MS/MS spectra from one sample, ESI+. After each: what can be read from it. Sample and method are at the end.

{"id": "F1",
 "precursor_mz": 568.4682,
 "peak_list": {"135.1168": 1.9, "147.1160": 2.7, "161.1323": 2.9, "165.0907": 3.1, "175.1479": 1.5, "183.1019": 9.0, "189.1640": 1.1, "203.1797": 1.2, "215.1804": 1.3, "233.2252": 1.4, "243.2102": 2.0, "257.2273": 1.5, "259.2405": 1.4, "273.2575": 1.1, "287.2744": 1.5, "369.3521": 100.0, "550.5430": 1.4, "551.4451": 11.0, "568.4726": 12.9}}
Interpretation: Losses from the precursor: NH3 to 551.4451. Likely formula C37H58O3 ([M+NH4]+, ion C37H62NO3+). Class: Steroids and steroid derivatives. Retention 446 s.

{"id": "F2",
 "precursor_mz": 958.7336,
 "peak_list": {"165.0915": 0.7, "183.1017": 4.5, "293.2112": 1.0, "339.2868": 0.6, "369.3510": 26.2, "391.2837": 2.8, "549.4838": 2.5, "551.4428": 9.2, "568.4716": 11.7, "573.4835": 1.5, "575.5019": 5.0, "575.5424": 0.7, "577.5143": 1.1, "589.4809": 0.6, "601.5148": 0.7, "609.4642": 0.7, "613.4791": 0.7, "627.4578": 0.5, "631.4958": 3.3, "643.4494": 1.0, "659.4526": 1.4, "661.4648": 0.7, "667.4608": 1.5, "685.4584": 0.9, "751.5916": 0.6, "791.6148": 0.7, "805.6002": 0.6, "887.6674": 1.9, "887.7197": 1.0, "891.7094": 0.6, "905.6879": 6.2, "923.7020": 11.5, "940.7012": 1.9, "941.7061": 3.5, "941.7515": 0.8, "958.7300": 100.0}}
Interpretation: Losses from the precursor: NH3 to 941.7061, H2O + NH3 to 923.7020. Retention 448 s.

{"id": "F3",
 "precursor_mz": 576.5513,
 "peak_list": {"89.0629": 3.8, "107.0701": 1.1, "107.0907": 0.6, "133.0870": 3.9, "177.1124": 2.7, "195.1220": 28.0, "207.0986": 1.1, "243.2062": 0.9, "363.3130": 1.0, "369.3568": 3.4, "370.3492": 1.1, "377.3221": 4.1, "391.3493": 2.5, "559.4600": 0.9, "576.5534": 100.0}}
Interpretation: Ion formula probably C34H74NO5+. A better scan would help confirm this. Retention 449 s.
Candidates for C34H70O5 [M+NH4]+, with the chance of each: CCCCCCCCCCCCCCCCCCCCCCCCCCOCCOCCOCCOCCO (in silico): 10%; CCCCCCCCCCCCCOCCOCCOCCOCCOCCCCCCCCCCCCC: 4%; none of these: 86%

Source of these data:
Organism or sample type: Rattus norvegicus
This injection: feeding state: Fed; treatment: ad libitum feeding; genotype: low capacity runner; method: reversed phase LC-QTOF; material: plasma; time: 52 weeks of diet
Study: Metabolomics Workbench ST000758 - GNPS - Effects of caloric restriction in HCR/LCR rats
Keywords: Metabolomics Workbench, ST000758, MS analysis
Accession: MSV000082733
